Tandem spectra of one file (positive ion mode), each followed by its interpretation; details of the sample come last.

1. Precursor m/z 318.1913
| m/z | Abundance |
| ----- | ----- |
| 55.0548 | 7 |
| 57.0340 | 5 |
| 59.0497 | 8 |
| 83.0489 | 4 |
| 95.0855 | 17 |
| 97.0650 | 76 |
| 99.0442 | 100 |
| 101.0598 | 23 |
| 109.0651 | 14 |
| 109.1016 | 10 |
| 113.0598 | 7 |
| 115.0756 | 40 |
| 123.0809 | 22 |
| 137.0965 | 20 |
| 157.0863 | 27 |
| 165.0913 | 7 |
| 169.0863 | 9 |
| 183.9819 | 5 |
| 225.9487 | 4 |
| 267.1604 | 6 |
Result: C15H28NO6+; most likely C15H24O6 as [M+NH4]+. No structure assigned. Confidence 0.89. RT = 224 s.
Candidates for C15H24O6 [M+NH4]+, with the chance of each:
CC=COC1C(C2COC(C)(C)O2)OC2OC(C)(C)OC21: 0.11
something else: 0.89
Fragment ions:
169.0863 = C9H13O3+
165.0913 = C10H13O2+
157.0863 = C8H13O3+
137.0965 = C9H13O+
115.0756 = C6H11O2+
113.0598 = C6H9O2+
109.1016 = C8H13+
109.0651 = C7H9O+
101.0598 = C5H9O2+
99.0442 = C5H7O2+
97.0650 = C6H9O+
95.0855 = C7H11+
83.0489 = C5H7O+
59.0497 = C3H7O+
57.0340 = C3H5O+
55.0548 = C4H7+

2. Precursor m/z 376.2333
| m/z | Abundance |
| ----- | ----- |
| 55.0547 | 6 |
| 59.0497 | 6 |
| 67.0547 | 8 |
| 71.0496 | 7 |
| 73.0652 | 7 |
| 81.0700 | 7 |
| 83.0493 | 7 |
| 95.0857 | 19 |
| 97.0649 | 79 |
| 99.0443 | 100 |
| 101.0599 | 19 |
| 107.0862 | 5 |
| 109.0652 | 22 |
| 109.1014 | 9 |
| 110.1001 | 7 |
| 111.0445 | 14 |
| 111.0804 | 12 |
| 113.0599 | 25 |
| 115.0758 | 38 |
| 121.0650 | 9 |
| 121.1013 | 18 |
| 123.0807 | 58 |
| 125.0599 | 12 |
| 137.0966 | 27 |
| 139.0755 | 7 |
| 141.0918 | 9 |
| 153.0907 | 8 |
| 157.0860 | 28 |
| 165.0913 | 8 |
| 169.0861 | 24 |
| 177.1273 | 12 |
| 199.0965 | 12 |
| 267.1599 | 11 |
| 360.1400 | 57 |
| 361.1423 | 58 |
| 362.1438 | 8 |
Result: C18H34NO7+; most likely C18H30O7 as [M+NH4]+. No structure assigned. Confidence 0.90. RT = 226 s.
Fragment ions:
267.1599 = C15H23O4+
199.0965 = C10H15O4+
177.1273 = C12H17O+
169.0861 = C9H13O3+
165.0913 = C10H13O2+
157.0860 = C8H13O3+
153.0907 = C9H13O2+
141.0918 = C8H13O2+
139.0755 = C8H11O2+
137.0966 = C9H13O+
125.0599 = C7H9O2+
121.1013 = C9H13+
121.0650 = C8H9O+
115.0758 = C6H11O2+
113.0599 = C6H9O2+
111.0804 = C7H11O+
111.0445 = C6H7O2+
109.1014 = C8H13+
109.0652 = C7H9O+
107.0862 = C8H11+
101.0599 = C5H9O2+
99.0443 = C5H7O2+
97.0649 = C6H9O+
95.0857 = C7H11+
83.0493 = C5H7O+
81.0700 = C6H9+
73.0652 = C4H9O+
71.0496 = C4H7O+
67.0547 = C5H7+
59.0497 = C3H7O+
55.0547 = C4H7+

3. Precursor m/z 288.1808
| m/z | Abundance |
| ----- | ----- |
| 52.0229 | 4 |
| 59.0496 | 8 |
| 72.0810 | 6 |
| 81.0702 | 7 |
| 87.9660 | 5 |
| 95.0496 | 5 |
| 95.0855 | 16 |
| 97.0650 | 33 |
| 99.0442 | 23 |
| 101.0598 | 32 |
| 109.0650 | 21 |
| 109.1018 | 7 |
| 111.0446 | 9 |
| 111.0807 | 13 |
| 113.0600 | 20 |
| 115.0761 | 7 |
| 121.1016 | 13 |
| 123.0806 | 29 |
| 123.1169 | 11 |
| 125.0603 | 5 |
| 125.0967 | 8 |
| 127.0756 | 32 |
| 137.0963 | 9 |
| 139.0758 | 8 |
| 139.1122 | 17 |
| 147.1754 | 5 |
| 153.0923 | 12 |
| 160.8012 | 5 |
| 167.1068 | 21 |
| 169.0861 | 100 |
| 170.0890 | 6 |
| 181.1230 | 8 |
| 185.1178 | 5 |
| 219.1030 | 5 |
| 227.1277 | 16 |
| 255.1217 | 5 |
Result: C14H26NO5+; most likely C14H22O5 as [M+NH4]+. No structure assigned. Confidence 0.76. RT = 226 s.
Fragment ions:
227.1277 = C12H19O4+ (C2H7NO lost)
185.1178 = C10H17O3+
181.1230 = C11H17O2+
169.0861 = C9H13O3+
167.1068 = C10H15O2+
153.0923 = C9H13O2+
139.1122 = C9H15O+
139.0758 = C8H11O2+
137.0963 = C9H13O+
127.0756 = C7H11O2+
125.0967 = C8H13O+
125.0603 = C7H9O2+
123.1169 = C9H15+
121.1016 = C9H13+
115.0761 = C6H11O2+
113.0600 = C6H9O2+
111.0807 = C7H11O+
111.0446 = C6H7O2+
109.1018 = C8H13+
109.0650 = C7H9O+
101.0598 = C5H9O2+
99.0442 = C5H7O2+
97.0650 = C6H9O+
95.0855 = C7H11+
95.0496 = C6H7O+
81.0702 = C6H9+
59.0496 = C3H7O+

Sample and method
Source: Homo sapiens
Acquired on: Q Exactive
Preparation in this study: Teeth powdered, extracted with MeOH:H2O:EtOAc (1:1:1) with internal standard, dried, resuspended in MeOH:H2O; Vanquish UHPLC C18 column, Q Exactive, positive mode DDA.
Material: tooth crown (enamel and dentin)
Method: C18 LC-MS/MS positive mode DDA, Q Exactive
Treatment: peroxymonosulfate bleaching
Project: phase 3 300 human teeth samples
Tags: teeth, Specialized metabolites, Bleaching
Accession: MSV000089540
